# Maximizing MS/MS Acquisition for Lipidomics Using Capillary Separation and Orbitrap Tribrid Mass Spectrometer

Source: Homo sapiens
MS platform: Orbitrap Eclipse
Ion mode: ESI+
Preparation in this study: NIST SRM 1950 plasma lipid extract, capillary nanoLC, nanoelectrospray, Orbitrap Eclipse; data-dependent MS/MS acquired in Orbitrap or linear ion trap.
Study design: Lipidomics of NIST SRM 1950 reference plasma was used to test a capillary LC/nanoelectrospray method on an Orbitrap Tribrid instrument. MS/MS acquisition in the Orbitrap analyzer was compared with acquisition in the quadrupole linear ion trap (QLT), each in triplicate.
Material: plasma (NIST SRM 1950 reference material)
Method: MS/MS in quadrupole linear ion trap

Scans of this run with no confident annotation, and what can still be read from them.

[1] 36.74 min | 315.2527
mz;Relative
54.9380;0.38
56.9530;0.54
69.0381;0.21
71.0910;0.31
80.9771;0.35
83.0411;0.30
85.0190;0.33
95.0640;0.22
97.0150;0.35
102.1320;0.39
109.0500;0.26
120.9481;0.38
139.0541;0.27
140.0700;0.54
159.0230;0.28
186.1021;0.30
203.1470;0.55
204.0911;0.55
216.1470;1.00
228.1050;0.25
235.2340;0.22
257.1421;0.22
Composition C18H35O4+; not identified further. This scan alone may not settle the call. Some main peaks are unassigned, so the spectrum may be mixed.

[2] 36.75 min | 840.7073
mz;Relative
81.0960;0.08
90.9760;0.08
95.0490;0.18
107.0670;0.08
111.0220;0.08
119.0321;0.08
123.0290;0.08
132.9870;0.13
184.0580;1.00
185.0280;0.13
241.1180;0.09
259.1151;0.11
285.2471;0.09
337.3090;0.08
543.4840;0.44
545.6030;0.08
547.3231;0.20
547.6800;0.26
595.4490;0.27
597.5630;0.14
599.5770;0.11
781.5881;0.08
Tentative composition C53H94NO6+. Some main peaks are unassigned, so the spectrum may be mixed.

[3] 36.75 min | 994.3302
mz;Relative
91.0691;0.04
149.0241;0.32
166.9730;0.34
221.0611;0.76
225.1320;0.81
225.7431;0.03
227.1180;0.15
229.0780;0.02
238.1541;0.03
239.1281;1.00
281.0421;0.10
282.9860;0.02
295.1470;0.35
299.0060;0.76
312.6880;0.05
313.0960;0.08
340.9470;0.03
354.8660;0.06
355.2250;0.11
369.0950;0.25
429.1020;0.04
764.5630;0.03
Likely siloxane background ion. This scan alone may not settle the call.

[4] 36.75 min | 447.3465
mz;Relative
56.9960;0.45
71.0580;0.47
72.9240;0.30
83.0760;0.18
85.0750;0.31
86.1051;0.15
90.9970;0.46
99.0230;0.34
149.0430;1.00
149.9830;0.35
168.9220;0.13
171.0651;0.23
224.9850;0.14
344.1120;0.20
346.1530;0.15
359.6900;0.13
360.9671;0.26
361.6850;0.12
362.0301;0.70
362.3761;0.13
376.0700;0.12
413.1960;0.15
Tentative composition C28H47O4+. Some main peaks are unassigned, so the spectrum may be mixed.

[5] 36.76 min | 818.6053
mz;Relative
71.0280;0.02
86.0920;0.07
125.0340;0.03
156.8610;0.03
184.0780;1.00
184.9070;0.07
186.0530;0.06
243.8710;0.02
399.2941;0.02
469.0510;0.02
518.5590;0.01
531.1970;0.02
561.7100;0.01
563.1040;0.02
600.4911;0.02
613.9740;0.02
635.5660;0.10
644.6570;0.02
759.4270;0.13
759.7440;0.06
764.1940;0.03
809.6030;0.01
Tentative composition C48H85NO7P+. Some main peaks are unassigned, so the spectrum may be mixed.

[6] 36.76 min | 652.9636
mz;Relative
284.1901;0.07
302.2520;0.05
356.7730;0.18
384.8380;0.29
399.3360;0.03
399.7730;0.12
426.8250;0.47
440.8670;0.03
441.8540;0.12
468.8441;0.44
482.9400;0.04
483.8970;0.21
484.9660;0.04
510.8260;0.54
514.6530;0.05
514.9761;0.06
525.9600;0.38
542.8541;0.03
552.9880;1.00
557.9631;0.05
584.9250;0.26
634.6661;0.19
Likely inorganic or metal-containing ion.

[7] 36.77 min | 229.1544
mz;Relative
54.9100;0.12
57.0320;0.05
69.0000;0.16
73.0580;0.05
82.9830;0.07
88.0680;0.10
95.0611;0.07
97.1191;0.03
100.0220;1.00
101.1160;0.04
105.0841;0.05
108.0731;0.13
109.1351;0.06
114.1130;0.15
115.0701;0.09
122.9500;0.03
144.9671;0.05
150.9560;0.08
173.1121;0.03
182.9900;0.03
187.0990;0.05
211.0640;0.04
Tentative composition C11H21N2O3+. This scan alone may not settle the call. Some main peaks are unassigned, so the spectrum may be mixed.

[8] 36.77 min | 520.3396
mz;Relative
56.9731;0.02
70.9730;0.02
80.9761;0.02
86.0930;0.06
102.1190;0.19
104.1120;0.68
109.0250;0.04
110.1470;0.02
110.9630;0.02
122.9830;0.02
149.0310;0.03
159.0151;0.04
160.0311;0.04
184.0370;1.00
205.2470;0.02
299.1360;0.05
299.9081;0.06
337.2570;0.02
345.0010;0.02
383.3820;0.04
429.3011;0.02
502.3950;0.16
Composition C26H51NO7P+; not identified further. This scan alone may not settle the call.

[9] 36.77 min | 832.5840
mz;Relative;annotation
86.0331;0.12;
95.1300;0.02;
125.0140;0.02;
146.8960;0.17;
167.1280;0.03;
184.0600;0.73;C8H10NO4+
184.9021;0.03;
298.8130;0.03;
341.2760;0.03;
354.9590;0.03;
355.2840;0.05;C21H39O4+
359.0890;0.02;
489.1960;0.02;
497.2740;0.01;
539.2990;0.01;
548.5410;0.01;
627.6080;0.09;C43H79O2+
648.4490;0.02;
649.6240;1.00;C46H81O+
772.5930;0.02;
773.5590;0.33;
774.1800;0.02;
Tentatively the lipid PC 40:7 (C48H82NO8P, [M+H]+).

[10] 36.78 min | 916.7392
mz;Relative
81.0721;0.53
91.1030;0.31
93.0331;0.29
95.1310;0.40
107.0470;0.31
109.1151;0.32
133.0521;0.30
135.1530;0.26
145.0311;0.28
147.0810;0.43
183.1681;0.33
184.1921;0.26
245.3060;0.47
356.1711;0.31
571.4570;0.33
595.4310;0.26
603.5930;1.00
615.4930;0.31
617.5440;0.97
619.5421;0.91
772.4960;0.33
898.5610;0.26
Tentative composition C59H98NO6+. Some main peaks are unassigned, so the spectrum may be mixed.

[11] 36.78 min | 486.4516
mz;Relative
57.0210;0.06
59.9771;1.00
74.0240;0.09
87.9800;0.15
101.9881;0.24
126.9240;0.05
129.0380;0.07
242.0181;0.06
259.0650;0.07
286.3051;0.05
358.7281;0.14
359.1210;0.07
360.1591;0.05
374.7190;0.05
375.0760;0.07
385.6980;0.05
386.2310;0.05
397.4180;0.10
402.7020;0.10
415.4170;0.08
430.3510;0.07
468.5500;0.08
Tentative composition C29H60NO4+. Some main peaks are unassigned, so the spectrum may be mixed.

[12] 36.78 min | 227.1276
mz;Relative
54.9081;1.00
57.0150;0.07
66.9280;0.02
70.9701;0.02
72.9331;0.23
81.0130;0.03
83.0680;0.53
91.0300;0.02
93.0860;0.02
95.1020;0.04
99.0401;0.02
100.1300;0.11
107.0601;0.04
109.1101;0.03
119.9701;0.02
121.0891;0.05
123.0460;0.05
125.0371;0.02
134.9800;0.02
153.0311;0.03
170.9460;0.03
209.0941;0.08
Composition C12H19O4+; not identified further. This scan alone may not settle the call. Some main peaks are unassigned, so the spectrum may be mixed.

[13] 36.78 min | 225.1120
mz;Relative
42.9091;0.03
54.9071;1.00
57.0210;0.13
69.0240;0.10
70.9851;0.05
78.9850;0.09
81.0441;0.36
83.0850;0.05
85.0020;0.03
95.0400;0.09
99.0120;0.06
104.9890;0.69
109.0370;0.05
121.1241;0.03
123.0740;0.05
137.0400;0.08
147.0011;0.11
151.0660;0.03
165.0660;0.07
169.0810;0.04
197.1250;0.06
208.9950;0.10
Composition C12H17O4+; not identified further. This scan alone may not settle the call.

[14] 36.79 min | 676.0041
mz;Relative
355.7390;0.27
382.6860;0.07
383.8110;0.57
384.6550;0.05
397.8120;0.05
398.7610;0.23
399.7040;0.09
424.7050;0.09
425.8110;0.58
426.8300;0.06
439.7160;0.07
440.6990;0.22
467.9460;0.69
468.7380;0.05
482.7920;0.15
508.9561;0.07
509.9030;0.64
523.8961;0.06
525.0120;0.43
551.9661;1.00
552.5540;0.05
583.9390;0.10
Likely inorganic or metal-containing ion.

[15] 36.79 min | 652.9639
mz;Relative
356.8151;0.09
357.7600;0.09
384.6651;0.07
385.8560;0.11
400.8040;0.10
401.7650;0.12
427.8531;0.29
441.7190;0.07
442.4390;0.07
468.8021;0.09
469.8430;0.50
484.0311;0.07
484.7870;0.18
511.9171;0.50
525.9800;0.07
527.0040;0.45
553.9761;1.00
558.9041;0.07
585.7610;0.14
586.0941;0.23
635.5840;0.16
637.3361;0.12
Likely inorganic or metal-containing ion.

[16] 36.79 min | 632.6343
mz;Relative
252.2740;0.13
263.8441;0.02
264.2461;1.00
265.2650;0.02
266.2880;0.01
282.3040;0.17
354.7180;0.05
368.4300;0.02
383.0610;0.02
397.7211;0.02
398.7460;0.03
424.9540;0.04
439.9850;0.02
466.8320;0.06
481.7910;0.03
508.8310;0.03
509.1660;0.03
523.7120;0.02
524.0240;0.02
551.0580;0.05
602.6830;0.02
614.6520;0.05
Tentative composition C42H82NO2+.

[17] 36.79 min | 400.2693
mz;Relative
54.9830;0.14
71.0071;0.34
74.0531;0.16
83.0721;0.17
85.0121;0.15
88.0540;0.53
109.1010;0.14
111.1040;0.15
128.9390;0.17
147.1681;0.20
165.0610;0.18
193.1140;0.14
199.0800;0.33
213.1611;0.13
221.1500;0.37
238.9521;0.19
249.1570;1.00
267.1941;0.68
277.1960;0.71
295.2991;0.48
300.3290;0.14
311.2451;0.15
Composition C21H38NO6+; not identified further. Some main peaks are unassigned, so the spectrum may be mixed.

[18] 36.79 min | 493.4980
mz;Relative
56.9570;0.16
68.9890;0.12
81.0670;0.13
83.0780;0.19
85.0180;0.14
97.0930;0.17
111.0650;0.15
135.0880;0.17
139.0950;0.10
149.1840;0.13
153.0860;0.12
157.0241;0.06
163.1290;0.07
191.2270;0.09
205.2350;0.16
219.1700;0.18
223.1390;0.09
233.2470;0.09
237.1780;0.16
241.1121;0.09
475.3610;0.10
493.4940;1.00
Not annotated.

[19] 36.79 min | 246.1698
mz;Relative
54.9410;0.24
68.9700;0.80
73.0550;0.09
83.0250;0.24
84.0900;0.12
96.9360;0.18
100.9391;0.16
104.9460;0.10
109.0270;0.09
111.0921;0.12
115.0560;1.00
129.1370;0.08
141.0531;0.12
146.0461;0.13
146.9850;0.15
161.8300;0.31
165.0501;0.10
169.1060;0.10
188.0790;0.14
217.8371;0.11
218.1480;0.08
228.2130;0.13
Tentative composition C12H24NO4+. Some main peaks are unassigned, so the spectrum may be mixed.

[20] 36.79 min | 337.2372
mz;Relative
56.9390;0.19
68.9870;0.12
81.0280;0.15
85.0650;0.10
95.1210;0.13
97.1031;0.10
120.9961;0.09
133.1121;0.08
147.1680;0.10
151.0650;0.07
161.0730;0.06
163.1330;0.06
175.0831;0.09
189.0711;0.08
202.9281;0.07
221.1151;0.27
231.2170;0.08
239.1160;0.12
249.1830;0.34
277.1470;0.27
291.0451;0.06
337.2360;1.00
Tentative composition C20H33O4+.

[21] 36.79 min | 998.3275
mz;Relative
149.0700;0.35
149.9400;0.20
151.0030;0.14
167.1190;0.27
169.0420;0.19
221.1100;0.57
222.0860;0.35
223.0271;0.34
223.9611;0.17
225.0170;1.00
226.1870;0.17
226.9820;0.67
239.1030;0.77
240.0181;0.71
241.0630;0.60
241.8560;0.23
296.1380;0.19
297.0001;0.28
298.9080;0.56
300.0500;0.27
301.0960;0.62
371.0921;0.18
Likely siloxane background ion. This scan alone may not settle the call.

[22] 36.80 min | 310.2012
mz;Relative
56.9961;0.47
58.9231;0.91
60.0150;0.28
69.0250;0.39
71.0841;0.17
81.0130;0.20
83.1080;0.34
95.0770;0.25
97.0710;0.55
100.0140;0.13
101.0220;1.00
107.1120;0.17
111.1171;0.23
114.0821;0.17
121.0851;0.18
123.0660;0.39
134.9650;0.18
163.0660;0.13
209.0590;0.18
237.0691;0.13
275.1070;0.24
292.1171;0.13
Tentative composition C17H28NO4+. Some main peaks are unassigned, so the spectrum may be mixed.
